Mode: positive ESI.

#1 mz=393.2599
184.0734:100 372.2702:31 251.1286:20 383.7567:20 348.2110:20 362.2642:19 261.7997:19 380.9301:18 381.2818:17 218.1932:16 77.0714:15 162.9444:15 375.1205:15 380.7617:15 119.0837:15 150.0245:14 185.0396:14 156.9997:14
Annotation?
Unassigned. RT 551 s.

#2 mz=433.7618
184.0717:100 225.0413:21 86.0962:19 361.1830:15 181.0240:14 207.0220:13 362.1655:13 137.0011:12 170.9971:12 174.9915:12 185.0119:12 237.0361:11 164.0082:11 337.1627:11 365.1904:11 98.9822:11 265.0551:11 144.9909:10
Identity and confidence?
Not annotated. RT 656 s.

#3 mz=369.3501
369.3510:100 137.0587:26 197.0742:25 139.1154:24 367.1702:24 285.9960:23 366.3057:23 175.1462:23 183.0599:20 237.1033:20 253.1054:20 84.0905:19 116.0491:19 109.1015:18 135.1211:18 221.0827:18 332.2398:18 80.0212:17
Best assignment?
Tentative composition C27H45+. A better scan would help confirm this. Some main peaks are unassigned, so the spectrum may be mixed. RT 849 s.

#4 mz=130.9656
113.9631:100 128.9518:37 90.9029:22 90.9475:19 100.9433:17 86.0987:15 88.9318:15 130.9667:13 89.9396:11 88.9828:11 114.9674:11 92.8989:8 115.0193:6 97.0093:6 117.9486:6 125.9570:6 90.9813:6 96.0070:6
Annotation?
Reads as inorganic or metal-containing ion. RT 901 s.

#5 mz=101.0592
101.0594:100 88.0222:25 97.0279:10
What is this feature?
Tentative composition C5H9O2+. A better scan would help confirm this. RT 193 s.

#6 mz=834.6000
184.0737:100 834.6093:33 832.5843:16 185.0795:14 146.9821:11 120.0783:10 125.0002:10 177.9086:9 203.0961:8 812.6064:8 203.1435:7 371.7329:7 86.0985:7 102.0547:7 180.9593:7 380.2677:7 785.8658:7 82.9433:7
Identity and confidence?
Likely the lipid PC 40:6 (C48H84NO8P, [M+H]+). RT 493 s.
Annotated peaks: m/z 834.6093 C48H85NO8P+ (precursor) | m/z 203.1435 C14H19O+ | m/z 184.0737 C5H15NO4P+ | m/z 125.0002 C2H6O4P+ | m/z 102.0547 C4H8NO2+

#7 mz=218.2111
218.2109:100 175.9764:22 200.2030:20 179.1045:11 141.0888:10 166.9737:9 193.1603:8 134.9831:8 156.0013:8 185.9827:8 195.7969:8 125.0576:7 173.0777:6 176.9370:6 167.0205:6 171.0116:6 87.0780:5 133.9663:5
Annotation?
Tentative composition C12H28NO2+. A better scan would help confirm this. RT 228 s.

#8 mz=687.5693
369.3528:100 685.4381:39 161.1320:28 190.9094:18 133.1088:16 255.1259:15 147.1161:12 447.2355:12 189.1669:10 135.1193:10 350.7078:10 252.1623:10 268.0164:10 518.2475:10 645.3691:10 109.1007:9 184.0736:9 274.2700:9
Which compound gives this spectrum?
Tentative composition C47H75O3+. RT 848 s.
Annotated peaks: m/z 369.3528 C27H45+ | m/z 161.1320 C12H17+ | m/z 147.1161 C11H15+ | m/z 109.1007 C8H13+
Candidates for C47H74O3 [M+H]+, with the chance of each: CCCCC1CCC(c2ccc(OCCCC(=O)OC3CCC4(C)C(=CCC5C4CCC4(C)C(C(C)CCCC(C)C)CCC54)C3)cc2)CC1: 8% | CCCC1CCC(c2ccc(OCCCCC(=O)OC3CCC4(C)C(=CCC5C4CCC4(C)C(C(C)CCCC(C)C)CCC54)C3)cc2)CC1: 4% | CCC(CCCC(CC)C(=O)CC(=O)OC1CCC2(C)C(=CCC3C2CCC2(C)C(C(C)CCCC(C)C)CCC32)C1)CCc1ccccc1: 4% | none of these: 84%

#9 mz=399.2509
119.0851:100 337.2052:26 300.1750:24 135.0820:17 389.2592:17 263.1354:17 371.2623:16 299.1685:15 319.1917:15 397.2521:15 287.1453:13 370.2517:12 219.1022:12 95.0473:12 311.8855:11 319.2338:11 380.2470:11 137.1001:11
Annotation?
Tentative composition C18H40O7P+. A better scan would help confirm this. Some main peaks are unassigned, so the spectrum may be mixed. RT 494 s.

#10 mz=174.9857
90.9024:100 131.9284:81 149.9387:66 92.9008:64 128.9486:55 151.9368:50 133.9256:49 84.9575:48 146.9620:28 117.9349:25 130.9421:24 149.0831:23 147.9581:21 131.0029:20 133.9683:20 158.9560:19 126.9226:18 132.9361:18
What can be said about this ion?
Reads as inorganic or metal-containing ion. RT 900 s.

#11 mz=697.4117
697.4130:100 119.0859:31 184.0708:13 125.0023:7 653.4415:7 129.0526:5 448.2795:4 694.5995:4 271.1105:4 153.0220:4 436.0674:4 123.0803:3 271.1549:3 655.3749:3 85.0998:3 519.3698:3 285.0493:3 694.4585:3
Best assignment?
No annotation. RT 765 s.

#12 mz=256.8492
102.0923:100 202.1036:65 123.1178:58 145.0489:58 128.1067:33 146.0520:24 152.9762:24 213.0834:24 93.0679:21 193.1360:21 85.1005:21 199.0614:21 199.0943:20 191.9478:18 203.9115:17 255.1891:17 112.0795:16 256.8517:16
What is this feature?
No confident match or formula. RT 159 s.

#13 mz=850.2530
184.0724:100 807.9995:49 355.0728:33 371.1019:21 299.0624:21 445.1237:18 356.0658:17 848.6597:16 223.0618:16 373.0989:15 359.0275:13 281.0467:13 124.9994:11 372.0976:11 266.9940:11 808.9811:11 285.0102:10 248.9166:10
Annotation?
Reads as siloxane background ion. RT 812 s.

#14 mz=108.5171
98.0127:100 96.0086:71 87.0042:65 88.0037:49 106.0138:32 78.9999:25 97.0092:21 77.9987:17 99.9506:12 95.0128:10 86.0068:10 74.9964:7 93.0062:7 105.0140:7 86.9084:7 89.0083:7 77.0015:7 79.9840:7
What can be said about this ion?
Unknown. RT 884 s.

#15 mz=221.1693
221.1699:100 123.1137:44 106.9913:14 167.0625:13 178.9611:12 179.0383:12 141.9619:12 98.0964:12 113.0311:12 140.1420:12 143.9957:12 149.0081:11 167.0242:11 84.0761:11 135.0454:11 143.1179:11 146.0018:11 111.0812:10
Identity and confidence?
No annotation. RT 144 s.

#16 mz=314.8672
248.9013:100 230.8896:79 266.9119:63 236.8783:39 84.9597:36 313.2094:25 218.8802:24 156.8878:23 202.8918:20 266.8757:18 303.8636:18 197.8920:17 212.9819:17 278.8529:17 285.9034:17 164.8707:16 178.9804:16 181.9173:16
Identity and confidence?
Reads as inorganic or metal-containing ion. RT 899 s.

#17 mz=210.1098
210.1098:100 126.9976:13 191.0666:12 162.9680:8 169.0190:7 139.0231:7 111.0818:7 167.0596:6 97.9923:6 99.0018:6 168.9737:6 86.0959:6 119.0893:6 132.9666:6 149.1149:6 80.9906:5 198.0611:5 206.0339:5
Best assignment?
Composition C9H17NNaO3+; not identified further. This ion alone may not settle the call. RT 175 s.

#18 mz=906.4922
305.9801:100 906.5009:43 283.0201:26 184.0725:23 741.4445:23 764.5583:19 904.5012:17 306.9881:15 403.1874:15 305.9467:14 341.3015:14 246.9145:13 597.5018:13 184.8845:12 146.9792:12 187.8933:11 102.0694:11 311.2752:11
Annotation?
No annotation. RT 851 s.

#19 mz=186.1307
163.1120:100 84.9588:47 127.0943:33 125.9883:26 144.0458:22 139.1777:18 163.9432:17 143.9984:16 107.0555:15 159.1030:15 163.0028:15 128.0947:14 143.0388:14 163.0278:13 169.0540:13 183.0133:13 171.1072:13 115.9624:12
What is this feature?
Unassigned. RT 276 s.

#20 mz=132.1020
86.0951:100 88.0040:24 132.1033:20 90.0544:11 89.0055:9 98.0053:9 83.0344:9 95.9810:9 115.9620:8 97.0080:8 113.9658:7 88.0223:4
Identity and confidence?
Composition C6H14NO2+; not identified further. A better scan would help confirm this. RT 556 s.

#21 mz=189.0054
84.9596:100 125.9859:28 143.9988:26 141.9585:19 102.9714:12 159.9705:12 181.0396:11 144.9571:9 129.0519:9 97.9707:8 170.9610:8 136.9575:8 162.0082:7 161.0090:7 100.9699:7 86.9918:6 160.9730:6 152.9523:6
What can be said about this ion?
Reads as inorganic or metal-containing ion. RT 82 s.

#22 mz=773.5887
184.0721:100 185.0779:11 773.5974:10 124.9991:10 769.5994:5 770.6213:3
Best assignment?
Tentative composition C43H83NO8P+. What was isolated is the M+1 isotope of that ion. RT 581 s.

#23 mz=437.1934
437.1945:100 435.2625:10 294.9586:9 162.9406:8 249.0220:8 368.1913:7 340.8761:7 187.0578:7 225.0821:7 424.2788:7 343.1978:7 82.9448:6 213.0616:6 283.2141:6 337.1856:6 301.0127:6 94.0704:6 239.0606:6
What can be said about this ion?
Tentative composition C24H30NaO6+. This ion alone may not settle the call. RT 457 s.

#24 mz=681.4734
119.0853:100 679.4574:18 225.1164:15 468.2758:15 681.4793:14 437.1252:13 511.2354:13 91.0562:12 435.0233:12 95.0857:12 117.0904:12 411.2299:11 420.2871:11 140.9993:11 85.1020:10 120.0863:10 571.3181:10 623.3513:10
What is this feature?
Unassigned. RT 800 s.

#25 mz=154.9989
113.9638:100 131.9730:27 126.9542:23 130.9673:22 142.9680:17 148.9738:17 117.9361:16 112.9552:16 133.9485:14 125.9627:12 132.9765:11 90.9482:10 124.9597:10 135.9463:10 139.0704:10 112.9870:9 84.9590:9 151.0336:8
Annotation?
Reads as inorganic or metal-containing ion. RT 900 s.

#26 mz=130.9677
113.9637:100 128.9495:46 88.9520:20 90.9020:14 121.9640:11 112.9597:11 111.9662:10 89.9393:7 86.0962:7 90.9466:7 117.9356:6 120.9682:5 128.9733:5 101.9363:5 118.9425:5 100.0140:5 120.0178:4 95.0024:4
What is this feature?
Reads as inorganic or metal-containing ion. RT 899 s.

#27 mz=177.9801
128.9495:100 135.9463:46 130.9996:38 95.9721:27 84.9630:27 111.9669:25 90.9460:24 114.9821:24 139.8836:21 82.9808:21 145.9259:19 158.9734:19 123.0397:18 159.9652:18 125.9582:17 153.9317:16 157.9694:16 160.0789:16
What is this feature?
Reads as inorganic or metal-containing ion. RT 901 s.

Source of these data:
MS platform: maXis 4G
This injection: run type: blank
Title: Nobel twin study blood plasma
Tags: blood, serum, twins, NAFLD, Cirrhosis
MassIVE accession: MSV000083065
